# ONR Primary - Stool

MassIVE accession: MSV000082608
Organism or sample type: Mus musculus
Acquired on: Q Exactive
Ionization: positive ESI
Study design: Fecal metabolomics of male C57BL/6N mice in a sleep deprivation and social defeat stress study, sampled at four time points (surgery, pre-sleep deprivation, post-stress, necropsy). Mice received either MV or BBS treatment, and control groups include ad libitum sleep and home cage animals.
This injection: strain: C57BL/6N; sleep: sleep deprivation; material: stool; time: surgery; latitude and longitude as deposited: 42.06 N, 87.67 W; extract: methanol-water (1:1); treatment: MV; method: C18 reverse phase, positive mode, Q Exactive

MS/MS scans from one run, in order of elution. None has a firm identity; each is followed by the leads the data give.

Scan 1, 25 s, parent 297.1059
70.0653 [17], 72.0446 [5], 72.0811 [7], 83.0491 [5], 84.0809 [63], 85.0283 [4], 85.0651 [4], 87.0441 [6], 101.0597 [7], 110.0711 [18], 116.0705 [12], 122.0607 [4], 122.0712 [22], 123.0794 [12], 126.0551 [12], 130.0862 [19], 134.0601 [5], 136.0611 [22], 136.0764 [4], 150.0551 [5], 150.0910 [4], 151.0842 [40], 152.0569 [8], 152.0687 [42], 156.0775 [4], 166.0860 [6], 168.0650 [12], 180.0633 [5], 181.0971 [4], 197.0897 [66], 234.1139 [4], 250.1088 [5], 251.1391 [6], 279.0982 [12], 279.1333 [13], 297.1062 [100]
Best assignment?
Ion C11H18N2NaO6+, likely [M+Na]+ of C11H18N2O6; structure open. (p = 0.84).
Assigned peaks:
  70.0653 C4H8N+
  72.0446 C3H6NO+
  72.0811 C4H10N+
  83.0491 C5H7O+
  84.0809 C5H10N+
  85.0283 C4H5O2+
  85.0651 C5H9O+
  87.0441 C4H7O2+
  101.0597 C5H9O2+
  116.0705 C5H10NO2+
  122.0607 C7H8NO+
  126.0551 C6H8NO2+
  130.0862 C6H12NO2+
  134.0601 C8H8NO+
  136.0611 C4H10NO4+
  136.0764 C8H10NO+
  150.0551 C8H8NO2+
  150.0910 C9H12NO+
  151.0842 C6H12N2NaO+
  152.0687 C6H11NNaO2+
  156.0775 C9H11NNa+
  166.0860 C9H12NO2+
  168.0650 C8H10NO3+
  180.0633 C7H11NNaO3+
  181.0971 C9H13N2O2+
  197.0897 C7H14N2NaO3+
  297.1062 precursor
Possible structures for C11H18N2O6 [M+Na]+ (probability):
  CC(=O)NCCCC(NC(=O)CCC(=O)O)C(=O)O (in silico): 0.11
  something else: 0.89

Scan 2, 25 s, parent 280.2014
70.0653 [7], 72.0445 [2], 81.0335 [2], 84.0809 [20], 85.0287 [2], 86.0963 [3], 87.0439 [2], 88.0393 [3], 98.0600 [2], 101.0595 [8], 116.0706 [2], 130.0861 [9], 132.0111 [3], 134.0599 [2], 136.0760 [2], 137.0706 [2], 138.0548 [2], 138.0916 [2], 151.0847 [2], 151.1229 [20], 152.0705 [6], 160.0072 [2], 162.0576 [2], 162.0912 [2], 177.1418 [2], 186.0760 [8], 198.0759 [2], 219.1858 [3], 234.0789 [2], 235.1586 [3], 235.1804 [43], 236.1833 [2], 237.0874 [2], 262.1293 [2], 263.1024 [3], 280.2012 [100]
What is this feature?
Best ion formula, uncertain: C15H26N3O2+. (p = 0.61).
Assigned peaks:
  70.0653 C4H8N+
  72.0445 C3H6NO+
  81.0335 C5H5O+
  84.0809 C5H10N+
  86.0963 C5H12N+
  87.0439 C4H7O2+
  88.0393 C3H6NO2+
  98.0600 C5H8NO+
  101.0595 C5H9O2+
  116.0706 C5H10NO2+
  130.0861 C6H12NO2+
  134.0599 C8H8NO+
  136.0760 C8H10NO+
  138.0548 C7H8NO2+
  138.0916 C8H12NO+
  151.1229 C9H15N2+
  152.0705 C8H10NO2+
  219.1858 C14H23N2+ (CH3NO2 lost)
  235.1804 C14H23N2O+ (CH3NO lost)
  280.2012 precursor

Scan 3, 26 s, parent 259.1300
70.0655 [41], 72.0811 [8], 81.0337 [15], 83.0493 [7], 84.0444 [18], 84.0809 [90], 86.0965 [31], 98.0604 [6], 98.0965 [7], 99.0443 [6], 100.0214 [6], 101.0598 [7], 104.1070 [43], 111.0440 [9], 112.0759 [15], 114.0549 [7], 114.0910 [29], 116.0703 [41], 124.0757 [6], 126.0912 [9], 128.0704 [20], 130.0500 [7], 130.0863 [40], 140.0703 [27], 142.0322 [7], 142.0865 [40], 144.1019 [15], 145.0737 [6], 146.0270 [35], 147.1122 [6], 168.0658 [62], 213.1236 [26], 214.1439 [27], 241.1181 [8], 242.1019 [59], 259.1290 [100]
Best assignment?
Best ion formula, uncertain: C11H19N2O5+. (p = 0.80).
Assigned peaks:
  70.0655 C4H8N+
  72.0811 C4H10N+
  81.0337 C5H5O+
  83.0493 C5H7O+
  84.0444 C4H6NO+
  84.0809 C5H10N+
  86.0965 C5H12N+
  98.0604 C5H8NO+
  98.0965 C6H12N+
  99.0443 C5H7O2+
  101.0598 C5H9O2+
  104.1070 C5H14NO+
  111.0440 C6H7O2+
  112.0759 C6H10NO+
  114.0549 C5H8NO2+
  114.0910 C6H12NO+
  116.0703 C5H10NO2+
  124.0757 C7H10NO+
  126.0912 C7H12NO+
  128.0704 C6H10NO2+
  130.0500 C5H8NO3+
  130.0863 C6H12NO2+
  140.0703 C7H10NO2+
  142.0865 C7H12NO2+
  144.1019 C7H14NO2+
  147.1122 C6H15N2O2+
  168.0658 C8H10NO3+ (C3H9NO2 lost)
  213.1236 C10H17N2O3+ (CH2O2 lost)
  241.1181 C11H17N2O4+ (H2O lost)
  242.1019 C11H16NO5+ (NH3 lost)
  259.1290 precursor

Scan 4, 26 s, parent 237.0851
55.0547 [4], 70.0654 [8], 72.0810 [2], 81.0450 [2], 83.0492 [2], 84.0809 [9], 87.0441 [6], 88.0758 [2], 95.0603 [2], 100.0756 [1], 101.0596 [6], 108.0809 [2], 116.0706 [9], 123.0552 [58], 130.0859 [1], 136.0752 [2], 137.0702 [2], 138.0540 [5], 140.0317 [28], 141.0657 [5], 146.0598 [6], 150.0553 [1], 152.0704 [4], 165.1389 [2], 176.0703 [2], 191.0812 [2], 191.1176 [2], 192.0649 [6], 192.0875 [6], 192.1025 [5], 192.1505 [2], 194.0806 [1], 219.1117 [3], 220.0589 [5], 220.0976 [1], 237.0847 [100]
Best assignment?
Best ion formula, uncertain: C9H14N2NaO4+. (p = 0.74).
Assigned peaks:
  55.0547 C4H7+
  70.0654 C4H8N+
  84.0809 C5H10N+
  87.0441 C4H7O2+
  101.0596 C5H9O2+
  116.0706 C5H10NO2+
  123.0552 C6H7N2O+
  137.0702 C7H9N2O+
  140.0317 C4H7NNaO3+ (C5H7NO lost)
  141.0657 C6H9N2O2+ (C3H5NaO2 lost)
  146.0598 C9H8NO+ (H6NNaO3 lost)
  152.0704 C8H10NO2+ (CH4NNaO2 lost)
  220.0589 C9H11NNaO4+ (NH3 lost)
  237.0847 precursor

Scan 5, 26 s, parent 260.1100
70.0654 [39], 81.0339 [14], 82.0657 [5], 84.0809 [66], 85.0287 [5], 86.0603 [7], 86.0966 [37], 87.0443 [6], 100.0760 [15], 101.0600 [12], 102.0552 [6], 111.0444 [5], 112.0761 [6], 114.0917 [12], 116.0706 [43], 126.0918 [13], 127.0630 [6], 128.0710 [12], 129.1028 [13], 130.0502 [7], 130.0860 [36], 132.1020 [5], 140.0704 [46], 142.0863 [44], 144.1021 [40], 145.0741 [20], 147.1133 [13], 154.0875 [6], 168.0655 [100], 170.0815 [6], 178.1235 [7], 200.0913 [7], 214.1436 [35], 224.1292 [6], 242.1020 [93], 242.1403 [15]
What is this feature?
Best ion formula, uncertain: C11H18NO6+. (p = 0.74).
Assigned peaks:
  70.0654 C4H8N+
  81.0339 C5H5O+
  82.0657 C5H8N+
  84.0809 C5H10N+
  85.0287 C4H5O2+
  86.0603 C4H8NO+
  86.0966 C5H12N+
  87.0443 C4H7O2+
  100.0760 C5H10NO+
  101.0600 C5H9O2+
  102.0552 C4H8NO2+
  111.0444 C6H7O2+
  112.0761 C6H10NO+
  114.0917 C6H12NO+
  116.0706 C5H10NO2+
  126.0918 C7H12NO+
  128.0710 C6H10NO2+
  130.0502 C5H8NO3+
  130.0860 C6H12NO2+
  132.1020 C6H14NO2+
  140.0704 C7H10NO2+
  142.0863 C7H12NO2+
  144.1021 C7H14NO2+
  168.0655 C8H10NO3+ (C3H8O3 lost)
  170.0815 C8H12NO3+ (C3H6O3 lost)
  200.0913 C9H14NO4+ (C2H4O2 lost)
  242.1020 C11H16NO5+ (H2O lost)

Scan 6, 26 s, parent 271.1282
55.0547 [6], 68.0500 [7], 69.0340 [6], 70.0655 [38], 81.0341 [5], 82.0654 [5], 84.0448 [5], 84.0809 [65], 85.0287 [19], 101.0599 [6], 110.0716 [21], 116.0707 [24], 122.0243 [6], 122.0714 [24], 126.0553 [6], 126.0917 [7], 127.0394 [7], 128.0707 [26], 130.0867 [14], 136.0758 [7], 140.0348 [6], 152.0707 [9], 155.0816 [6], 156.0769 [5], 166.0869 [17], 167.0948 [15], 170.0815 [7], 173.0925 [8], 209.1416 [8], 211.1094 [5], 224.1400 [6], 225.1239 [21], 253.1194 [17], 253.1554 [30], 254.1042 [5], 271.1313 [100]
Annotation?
Mass differences fit CH2O2 to 225.1239, C8H13NO5 to 68.0500. Fragments with one fitting formula: 173.0925 C7H13N2O3+, 170.0815 C8H12NO3+, 166.0869 C9H12NO2+, 155.0816 C7H11N2O2+, 152.0707 C8H10NO2+, 140.0348 C6H6NO3+, 136.0758 C8H10NO+, 130.0867 C6H12NO2+, 128.0707 C6H10NO2+, 127.0394 C6H7O3+, 126.0917 C7H12NO+, 126.0553 C6H8NO2+, 122.0714 C6H8N3+, 116.0707 C5H10NO2+, 110.0716 C5H8N3+, 101.0599 C5H9O2+, 85.0287 C4H5O2+, 84.0809 C5H10N+, 84.0448 C4H6NO+, 82.0654 C5H8N+, 81.0341 C5H5O+, 70.0655 C4H8N+, 69.0340 C4H5O+, 68.0500 C4H6N+, 55.0547 C4H7+. Commonly read as 110.0716 (histidine immonium), 84.0809 (lysine or pipecolate immonium), 70.0655 (proline immonium), though other structures fit. Formula: undetermined. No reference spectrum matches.

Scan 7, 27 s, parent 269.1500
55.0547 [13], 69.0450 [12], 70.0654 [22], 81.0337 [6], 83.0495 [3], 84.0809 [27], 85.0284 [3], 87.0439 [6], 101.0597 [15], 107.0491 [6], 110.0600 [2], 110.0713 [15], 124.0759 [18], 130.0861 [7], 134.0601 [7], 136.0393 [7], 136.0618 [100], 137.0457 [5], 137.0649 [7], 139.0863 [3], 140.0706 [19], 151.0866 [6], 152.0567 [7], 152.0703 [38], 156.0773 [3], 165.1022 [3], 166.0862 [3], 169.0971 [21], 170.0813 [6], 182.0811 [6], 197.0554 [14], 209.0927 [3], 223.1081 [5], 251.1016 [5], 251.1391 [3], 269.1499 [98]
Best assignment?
Fragments with one fitting formula: 170.0813 C8H12NO3+, 169.0971 C8H13N2O2+, 151.0866 C8H11N2O+, 140.0706 C7H10NO2+, 136.0618 C5H6N5+, 130.0861 C6H12NO2+, 124.0759 C7H10NO+, 110.0713 C5H8N3+, 107.0491 C7H7O+, 101.0597 C5H9O2+, 87.0439 C4H7O2+, 84.0809 C5H10N+, 81.0337 C5H5O+, 70.0654 C4H8N+, 69.0450 C3H5N2+, 55.0547 C4H7+. Commonly read as 136.0618 (protonated adenine), 110.0713 (histidine immonium), 84.0809 (lysine or pipecolate immonium), though other structures fit. Formula: undetermined. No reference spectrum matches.

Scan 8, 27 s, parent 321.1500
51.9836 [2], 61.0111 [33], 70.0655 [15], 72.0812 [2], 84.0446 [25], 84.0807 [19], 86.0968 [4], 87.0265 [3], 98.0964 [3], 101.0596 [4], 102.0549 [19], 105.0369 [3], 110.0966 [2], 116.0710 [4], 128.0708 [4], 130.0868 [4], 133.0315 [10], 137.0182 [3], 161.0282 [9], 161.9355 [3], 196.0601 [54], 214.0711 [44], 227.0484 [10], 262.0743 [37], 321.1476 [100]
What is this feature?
Fragments with one fitting formula: 130.0868 C6H12NO2+, 128.0708 C6H10NO2+, 116.0710 C5H10NO2+, 102.0549 C4H8NO2+, 101.0596 C5H9O2+, 98.0964 C6H12N+, 86.0968 C5H12N+, 84.0807 C5H10N+, 84.0446 C4H6NO+, 70.0655 C4H8N+. Commonly read as 84.0807 (lysine or pipecolate immonium), 84.0446 (glutamate or glutamine fragment), 70.0655 (proline immonium), though other structures fit. Formula: undetermined. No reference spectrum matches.

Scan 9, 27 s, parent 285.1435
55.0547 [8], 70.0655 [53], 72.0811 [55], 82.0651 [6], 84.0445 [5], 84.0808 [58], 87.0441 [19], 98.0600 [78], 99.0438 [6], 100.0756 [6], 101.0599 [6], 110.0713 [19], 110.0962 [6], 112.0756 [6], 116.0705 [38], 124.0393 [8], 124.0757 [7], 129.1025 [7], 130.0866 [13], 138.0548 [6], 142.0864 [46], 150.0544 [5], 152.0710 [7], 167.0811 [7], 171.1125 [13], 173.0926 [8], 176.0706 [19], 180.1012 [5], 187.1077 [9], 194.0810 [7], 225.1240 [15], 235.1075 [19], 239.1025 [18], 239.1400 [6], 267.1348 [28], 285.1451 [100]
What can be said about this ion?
Best ion formula, uncertain: C13H21N2O5+. (p = 0.52).
Assigned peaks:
  55.0547 C4H7+
  70.0655 C4H8N+
  72.0811 C4H10N+
  82.0651 C5H8N+
  84.0445 C4H6NO+
  84.0808 C5H10N+
  87.0441 C4H7O2+
  98.0600 C5H8NO+
  99.0438 C5H7O2+
  100.0756 C5H10NO+
  101.0599 C5H9O2+
  110.0962 C7H12N+
  116.0705 C5H10NO2+
  124.0393 C6H6NO2+
  124.0757 C7H10NO+
  129.1025 C6H13N2O+
  130.0866 C6H12NO2+
  138.0548 C7H8NO2+
  142.0864 C7H12NO2+
  150.0544 C8H8NO2+
  152.0710 C8H10NO2+
  167.0811 C8H11N2O2+
  171.1125 C8H15N2O2+
  173.0926 C7H13N2O3+
  176.0706 C10H10NO2+
  180.1012 C10H14NO2+
  187.1077 C8H15N2O3+ (C5H6O2 lost)
  194.0810 C10H12NO3+ (C3H9NO2 lost)
  225.1240 C11H17N2O3+ (C2H4O2 lost)
  235.1075 C12H15N2O3+ (CH6O2 lost)
  239.1025 C11H15N2O4+ (C2H6O lost)
  239.1400 C12H19N2O3+ (CH2O2 lost)
  267.1348 C13H19N2O4+ (H2O lost)
  285.1451 precursor

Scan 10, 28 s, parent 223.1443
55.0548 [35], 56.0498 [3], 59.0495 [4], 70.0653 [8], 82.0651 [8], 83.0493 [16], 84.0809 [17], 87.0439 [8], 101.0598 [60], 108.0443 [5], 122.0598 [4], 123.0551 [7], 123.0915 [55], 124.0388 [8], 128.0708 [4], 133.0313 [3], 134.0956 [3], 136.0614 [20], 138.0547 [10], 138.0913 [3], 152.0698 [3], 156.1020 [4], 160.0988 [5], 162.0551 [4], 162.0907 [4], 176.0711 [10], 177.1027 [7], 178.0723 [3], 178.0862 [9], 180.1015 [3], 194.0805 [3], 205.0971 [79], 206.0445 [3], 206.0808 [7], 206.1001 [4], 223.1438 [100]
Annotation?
Best ion formula, uncertain: C12H19N2O2+. (p = 0.64).
Assigned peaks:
  55.0548 C4H7+
  59.0495 C3H7O+
  70.0653 C4H8N+
  82.0651 C5H8N+
  83.0493 C5H7O+
  84.0809 C5H10N+
  87.0439 C4H7O2+
  101.0598 C5H9O2+
  108.0443 C6H6NO+
  122.0598 C7H8NO+
  123.0551 C6H7N2O+
  123.0915 C7H11N2+
  124.0388 C6H6NO2+ (C6H13N lost)
  128.0708 C6H10NO2+ (C6H9N lost)
  134.0956 C9H12N+ (C3H7NO2 lost)
  138.0547 C7H8NO2+ (C5H11N lost)
  138.0913 C8H12NO+ (C4H7NO lost)
  152.0698 C8H10NO2+ (C4H9N lost)
  156.1020 C8H14NO2+ (C4H5N lost)
  162.0907 C10H12NO+ (C2H7NO lost)
  177.1027 C10H13N2O+ (C2H6O lost)
  178.0862 C10H12NO2+ (C2H7N lost)
  223.1438 precursor

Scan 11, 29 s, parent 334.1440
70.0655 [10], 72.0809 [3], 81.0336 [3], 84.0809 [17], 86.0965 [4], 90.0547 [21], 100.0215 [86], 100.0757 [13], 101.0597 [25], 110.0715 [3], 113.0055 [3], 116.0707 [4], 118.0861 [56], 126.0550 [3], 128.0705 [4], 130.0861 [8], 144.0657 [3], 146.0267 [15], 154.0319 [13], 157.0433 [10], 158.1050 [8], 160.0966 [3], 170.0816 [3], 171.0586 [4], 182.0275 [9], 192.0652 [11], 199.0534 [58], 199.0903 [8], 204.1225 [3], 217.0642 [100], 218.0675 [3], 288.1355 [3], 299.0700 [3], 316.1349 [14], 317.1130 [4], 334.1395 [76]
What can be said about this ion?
Mass differences fit H2O to 316.1349. Fragments with one fitting formula: 130.0861 C6H12NO2+, 118.0861 C5H12NO2+, 101.0597 C5H9O2+, 100.0757 C5H10NO+, 90.0547 C3H8NO2+, 84.0809 C5H10N+, 70.0655 C4H8N+. Commonly read as 84.0809 (lysine or pipecolate immonium), though other structures fit. Ranked ion formulas (unconfirmed): C13H24N3O5S+ (score 0.34, explains 96%). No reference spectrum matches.

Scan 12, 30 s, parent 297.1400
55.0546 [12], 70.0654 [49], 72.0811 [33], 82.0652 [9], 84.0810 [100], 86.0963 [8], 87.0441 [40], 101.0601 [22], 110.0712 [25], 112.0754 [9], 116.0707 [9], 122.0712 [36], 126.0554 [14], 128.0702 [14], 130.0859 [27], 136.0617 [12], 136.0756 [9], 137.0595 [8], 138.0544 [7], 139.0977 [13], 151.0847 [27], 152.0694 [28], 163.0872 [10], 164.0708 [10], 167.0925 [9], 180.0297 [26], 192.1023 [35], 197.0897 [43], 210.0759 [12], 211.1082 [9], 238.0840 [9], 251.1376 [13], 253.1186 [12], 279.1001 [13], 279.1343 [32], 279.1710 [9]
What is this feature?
Fragments with one fitting formula: 136.0617 C5H6N5+, 126.0554 C6H8NO2+, 116.0707 C5H10NO2+, 87.0441 C4H7O2+, 86.0963 C5H12N+, 84.0810 C5H10N+, 82.0652 C5H8N+, 72.0811 C4H10N+, 70.0654 C4H8N+, 55.0546 C4H7+. Commonly read as 84.0810 (lysine or pipecolate immonium), 70.0654 (proline immonium), though other structures fit. Formula: undetermined. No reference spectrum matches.

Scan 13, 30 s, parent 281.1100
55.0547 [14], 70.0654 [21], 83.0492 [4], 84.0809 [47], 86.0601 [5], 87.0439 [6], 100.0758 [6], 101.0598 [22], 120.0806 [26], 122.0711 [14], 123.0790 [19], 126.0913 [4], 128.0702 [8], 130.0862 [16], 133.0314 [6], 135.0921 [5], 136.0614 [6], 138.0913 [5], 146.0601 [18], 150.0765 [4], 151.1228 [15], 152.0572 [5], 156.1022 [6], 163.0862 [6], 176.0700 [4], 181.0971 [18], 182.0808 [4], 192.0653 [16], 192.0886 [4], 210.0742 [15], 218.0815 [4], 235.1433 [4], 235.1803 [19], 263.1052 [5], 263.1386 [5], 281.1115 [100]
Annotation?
Fragments with one fitting formula: 156.1022 C8H14NO2+, 151.1228 C9H15N2+, 138.0913 C8H12NO+, 135.0921 C8H11N2+, 130.0862 C6H12NO2+, 126.0913 C7H12NO+, 122.0711 C6H8N3+, 120.0806 C8H10N+, 101.0598 C5H9O2+, 100.0758 C5H10NO+, 87.0439 C4H7O2+, 86.0601 C4H8NO+, 84.0809 C5H10N+, 83.0492 C5H7O+, 70.0654 C4H8N+, 55.0547 C4H7+. Commonly read as 120.0806 (phenylalanine immonium), 84.0809 (lysine or pipecolate immonium), 70.0654 (proline immonium), though other structures fit. Formula: undetermined. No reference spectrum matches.

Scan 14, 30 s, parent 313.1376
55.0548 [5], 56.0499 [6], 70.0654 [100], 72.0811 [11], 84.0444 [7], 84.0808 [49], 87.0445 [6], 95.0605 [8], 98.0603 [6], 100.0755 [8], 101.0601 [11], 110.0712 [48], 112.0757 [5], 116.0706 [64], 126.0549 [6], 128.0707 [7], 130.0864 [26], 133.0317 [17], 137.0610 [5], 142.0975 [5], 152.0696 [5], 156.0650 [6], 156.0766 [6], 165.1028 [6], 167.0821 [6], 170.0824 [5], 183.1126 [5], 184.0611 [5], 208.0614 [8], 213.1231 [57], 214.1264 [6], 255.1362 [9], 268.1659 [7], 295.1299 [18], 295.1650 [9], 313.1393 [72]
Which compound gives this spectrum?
Ion C14H21N2O6+, likely [M+H]+ of C14H20N2O6; structure open. (p = 0.85).
Assigned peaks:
  55.0548 C4H7+
  56.0499 C3H6N+
  70.0654 C4H8N+
  72.0811 C4H10N+
  84.0444 C4H6NO+
  84.0808 C5H10N+
  87.0445 C4H7O2+
  95.0605 C5H7N2+
  98.0603 C5H8NO+
  100.0755 C5H10NO+
  101.0601 C5H9O2+
  116.0706 C5H10NO2+
  126.0549 C6H8NO2+
  128.0707 C6H10NO2+
  130.0864 C6H12NO2+
  156.0650 C7H10NO3+
  165.1028 C9H13N2O+
  167.0821 C8H11N2O2+
  183.1126 C9H15N2O2+
  184.0611 C8H10NO4+
  208.0614 C10H10NO4+
  213.1231 C10H17N2O3+
  295.1299 C14H19N2O5+ (H2O lost)
  313.1393 precursor
Possible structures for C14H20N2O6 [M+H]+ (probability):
  O=C(O)CCC(=O)N1CCCC1C(=O)N1CCCC1C(=O)O (in silico): 0.19
  something else: 0.81

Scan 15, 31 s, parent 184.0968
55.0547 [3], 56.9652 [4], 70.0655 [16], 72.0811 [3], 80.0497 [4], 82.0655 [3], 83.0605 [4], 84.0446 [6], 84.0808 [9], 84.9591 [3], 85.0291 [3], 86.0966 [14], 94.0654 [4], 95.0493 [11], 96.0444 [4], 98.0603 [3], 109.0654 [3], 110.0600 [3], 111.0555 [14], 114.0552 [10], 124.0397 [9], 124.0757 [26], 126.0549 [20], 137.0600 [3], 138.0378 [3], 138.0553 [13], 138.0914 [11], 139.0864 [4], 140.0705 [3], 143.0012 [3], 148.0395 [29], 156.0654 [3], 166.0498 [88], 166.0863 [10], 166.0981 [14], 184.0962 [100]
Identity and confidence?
Ion formula C9H14NO3+; adduct and structure open. (p = 0.98).
Assigned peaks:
  70.0655 C4H8N+
  80.0497 C5H6N+
  84.0446 C4H6NO+
  84.0808 C5H10N+
  86.0966 C5H12N+ (C4H2O3 lost)
  94.0654 C6H8N+ (C3H6O3 lost)
  95.0493 C6H7O+ (C3H7NO2 lost)
  96.0444 C5H6NO+ (C4H8O2 lost)
  114.0552 C5H8NO2+ (C4H6O lost)
  124.0397 C6H6NO2+ (C3H8O lost)
  124.0757 C7H10NO+ (C2H4O2 lost)
  126.0549 C6H8NO2+ (C3H6O lost)
  138.0553 C7H8NO2+ (C2H6O lost)
  138.0914 C8H12NO+ (CH2O2 lost)
  166.0863 C9H12NO2+ (H2O lost)
  184.0962 precursor

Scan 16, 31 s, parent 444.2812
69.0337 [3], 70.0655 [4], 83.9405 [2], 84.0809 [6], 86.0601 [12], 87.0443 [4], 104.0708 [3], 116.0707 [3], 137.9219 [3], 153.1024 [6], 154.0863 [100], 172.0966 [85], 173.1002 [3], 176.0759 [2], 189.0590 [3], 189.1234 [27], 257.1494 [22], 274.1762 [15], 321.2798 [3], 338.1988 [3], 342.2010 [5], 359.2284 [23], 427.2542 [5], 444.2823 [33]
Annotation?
Fragments with one fitting formula: 172.0966 C8H14NO3+, 154.0863 C8H12NO2+, 153.1024 C8H13N2O+, 86.0601 C4H8NO+, 84.0809 C5H10N+. Ranked ion formulas (unconfirmed): C20H38N5O6+ (score 0.45, explains 86%). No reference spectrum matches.
